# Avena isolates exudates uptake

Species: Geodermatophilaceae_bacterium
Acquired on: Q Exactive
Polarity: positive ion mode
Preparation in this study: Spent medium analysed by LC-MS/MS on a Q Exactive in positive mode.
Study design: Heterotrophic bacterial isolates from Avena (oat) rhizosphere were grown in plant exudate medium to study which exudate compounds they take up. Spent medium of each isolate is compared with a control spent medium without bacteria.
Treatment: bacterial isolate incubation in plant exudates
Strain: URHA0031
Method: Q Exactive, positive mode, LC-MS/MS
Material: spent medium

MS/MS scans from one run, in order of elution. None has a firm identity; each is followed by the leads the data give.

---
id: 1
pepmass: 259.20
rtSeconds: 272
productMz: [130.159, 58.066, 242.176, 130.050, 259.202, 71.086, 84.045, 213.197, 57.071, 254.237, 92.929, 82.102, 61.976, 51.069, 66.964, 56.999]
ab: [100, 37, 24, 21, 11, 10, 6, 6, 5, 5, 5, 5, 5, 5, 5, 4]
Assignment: Low-mass fragments fit 130.159 C8H20N+, 58.066 C3H8N+. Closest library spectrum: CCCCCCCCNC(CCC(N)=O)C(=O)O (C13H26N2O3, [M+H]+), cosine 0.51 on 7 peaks; too weak to name it.

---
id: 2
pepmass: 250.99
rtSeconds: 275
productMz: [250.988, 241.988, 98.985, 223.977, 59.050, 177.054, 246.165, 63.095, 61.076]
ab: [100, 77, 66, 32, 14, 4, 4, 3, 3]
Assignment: Reads as inorganic or metal-containing ion. (p = 0.80)

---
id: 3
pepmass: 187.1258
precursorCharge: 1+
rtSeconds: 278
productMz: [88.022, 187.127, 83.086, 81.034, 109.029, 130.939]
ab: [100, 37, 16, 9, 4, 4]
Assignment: Low-mass fragments fit 83.086 C6H11+.

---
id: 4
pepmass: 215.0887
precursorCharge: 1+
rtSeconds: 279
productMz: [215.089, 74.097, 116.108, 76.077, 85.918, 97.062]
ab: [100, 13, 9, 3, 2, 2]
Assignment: Unassigned.

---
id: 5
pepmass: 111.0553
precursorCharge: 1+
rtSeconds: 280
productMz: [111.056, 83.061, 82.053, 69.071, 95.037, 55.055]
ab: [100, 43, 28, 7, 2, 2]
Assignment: Low-mass fragments fit 83.061 C4H7N2+.

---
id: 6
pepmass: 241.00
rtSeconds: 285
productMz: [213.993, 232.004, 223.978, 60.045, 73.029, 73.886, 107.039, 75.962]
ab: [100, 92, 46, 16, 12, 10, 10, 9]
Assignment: Unassigned.

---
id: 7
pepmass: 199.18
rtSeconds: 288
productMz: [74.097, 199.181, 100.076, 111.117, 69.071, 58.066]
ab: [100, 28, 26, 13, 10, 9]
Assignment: Low-mass fragments fit 111.117 C8H15+, 100.076 C5H10NO+, 74.097 C4H12N+, 69.071 C5H9+, 58.066 C3H8N+.

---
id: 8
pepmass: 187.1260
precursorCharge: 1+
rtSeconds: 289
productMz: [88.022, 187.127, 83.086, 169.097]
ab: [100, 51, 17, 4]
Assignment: Low-mass fragments fit 83.086 C6H11+.

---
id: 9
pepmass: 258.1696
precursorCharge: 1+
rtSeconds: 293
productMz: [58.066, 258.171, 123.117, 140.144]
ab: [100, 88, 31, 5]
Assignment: Low-mass fragments fit 123.117 C9H15+, 58.066 C3H8N+.

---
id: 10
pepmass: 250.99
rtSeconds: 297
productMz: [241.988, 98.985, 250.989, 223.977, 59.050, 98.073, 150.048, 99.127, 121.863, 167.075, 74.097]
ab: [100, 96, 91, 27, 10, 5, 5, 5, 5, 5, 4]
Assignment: Reads as inorganic or metal-containing ion. (p = 0.80)

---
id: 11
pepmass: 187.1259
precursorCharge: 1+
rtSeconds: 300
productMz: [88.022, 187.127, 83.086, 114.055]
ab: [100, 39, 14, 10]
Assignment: Low-mass fragments fit 83.086 C6H11+.

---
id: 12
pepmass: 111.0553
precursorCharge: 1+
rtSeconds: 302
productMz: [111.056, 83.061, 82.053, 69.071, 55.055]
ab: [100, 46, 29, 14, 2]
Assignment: Low-mass fragments fit 83.061 C4H7N2+.

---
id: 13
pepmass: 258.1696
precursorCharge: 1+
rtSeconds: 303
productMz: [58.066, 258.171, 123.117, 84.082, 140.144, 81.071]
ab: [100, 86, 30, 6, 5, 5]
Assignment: Low-mass fragments fit 140.144 C9H18N+, 123.117 C9H15+, 84.082 C5H10N+, 58.066 C3H8N+.

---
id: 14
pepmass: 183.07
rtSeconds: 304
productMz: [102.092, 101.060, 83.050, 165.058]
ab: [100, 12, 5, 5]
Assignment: Unknown.

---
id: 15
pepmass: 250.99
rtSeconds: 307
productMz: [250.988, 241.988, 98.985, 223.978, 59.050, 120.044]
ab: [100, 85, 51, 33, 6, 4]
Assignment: Reads as inorganic or metal-containing ion. (p = 0.80)

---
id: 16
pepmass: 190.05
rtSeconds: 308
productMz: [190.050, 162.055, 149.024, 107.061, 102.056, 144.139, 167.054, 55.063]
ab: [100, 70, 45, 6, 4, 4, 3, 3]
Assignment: Low-mass fragments fit 102.056 C4H8NO2+.
